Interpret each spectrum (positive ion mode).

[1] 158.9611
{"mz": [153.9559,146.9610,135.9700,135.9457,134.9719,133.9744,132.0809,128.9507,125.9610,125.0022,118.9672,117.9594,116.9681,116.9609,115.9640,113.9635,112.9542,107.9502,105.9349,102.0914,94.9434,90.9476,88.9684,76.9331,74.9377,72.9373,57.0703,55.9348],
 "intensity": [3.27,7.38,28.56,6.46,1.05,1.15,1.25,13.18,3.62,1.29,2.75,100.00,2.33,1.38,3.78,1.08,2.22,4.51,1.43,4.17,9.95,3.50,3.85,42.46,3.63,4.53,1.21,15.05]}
Likely inorganic or metal-containing ion. Eluted at 5.1 min.

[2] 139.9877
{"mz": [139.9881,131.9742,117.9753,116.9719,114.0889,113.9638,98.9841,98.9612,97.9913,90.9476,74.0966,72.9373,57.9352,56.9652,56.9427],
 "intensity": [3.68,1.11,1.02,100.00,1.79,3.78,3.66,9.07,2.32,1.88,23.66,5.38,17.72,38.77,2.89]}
Likely inorganic or metal-containing ion. Eluted at 5.2 min.

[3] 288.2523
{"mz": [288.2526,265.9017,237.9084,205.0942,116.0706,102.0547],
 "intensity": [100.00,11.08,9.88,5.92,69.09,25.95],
 "ion": ["C16H34NO3+ (precursor)","","","","C5H10NO2+","C4H8NO2+"]}
Ion formula probably C16H34NO3+. Eluted at 5.1 min.

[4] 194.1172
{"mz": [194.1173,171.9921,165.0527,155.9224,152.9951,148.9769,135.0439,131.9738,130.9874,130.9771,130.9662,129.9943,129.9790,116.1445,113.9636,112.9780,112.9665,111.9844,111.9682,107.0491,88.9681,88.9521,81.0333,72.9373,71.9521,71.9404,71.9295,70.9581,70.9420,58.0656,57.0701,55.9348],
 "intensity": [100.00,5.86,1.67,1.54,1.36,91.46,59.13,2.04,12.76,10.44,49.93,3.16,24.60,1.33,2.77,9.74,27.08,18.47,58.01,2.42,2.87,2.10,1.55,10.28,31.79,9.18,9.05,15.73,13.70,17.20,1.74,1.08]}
The ion is C11H16NO2+. Some main peaks are unassigned, so the spectrum may be mixed. Eluted at 5.2 min.

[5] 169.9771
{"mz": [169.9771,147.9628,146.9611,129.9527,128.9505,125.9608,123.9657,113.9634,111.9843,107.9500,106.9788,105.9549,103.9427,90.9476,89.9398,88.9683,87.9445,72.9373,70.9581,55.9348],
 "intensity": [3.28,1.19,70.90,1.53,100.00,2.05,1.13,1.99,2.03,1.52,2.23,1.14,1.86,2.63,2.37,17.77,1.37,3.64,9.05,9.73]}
Likely inorganic or metal-containing ion. Eluted at 5.3 min.

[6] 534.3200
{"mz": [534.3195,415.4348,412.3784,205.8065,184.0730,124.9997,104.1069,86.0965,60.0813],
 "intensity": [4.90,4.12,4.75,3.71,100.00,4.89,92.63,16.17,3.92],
 "ion": ["C26H49NO8P+ (precursor)","","","","C5H15NO4P+","C2H6O4P+","C5H14NO+","C5H12N+",""]}
Probably PC 18:2, C26H48NO8P, as [M+H]+. Eluted at 5.0 min.

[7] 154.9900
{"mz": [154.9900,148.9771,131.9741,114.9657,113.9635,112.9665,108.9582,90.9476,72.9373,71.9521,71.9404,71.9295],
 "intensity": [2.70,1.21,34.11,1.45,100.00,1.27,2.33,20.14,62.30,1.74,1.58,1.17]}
Likely inorganic or metal-containing ion. Eluted at 5.3 min.

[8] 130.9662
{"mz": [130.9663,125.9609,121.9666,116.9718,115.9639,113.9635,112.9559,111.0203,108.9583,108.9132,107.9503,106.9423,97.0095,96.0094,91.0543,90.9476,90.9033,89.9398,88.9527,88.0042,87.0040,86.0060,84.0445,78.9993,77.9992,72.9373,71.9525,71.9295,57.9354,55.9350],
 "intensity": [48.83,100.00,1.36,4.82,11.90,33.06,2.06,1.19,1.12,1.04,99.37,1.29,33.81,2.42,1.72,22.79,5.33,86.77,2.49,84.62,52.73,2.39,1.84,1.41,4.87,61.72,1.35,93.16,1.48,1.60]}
Reads as iron adduct ion (FeC2H5NO2+). Eluted at 5.2 min.

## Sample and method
Species: Mus musculus
Mass spectrometer: Q Exactive
Study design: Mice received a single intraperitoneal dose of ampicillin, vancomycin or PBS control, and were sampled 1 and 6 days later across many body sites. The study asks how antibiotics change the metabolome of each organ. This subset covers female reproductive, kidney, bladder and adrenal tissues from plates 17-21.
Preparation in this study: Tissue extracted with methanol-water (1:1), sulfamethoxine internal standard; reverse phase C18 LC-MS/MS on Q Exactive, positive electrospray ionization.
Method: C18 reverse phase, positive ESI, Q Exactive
Sex: female
Extract: methanol-water (1:1)
Material: vagina
Data set: ABX 3D Mouse Plates 17-21
Tags: Antibiotics, mouse models
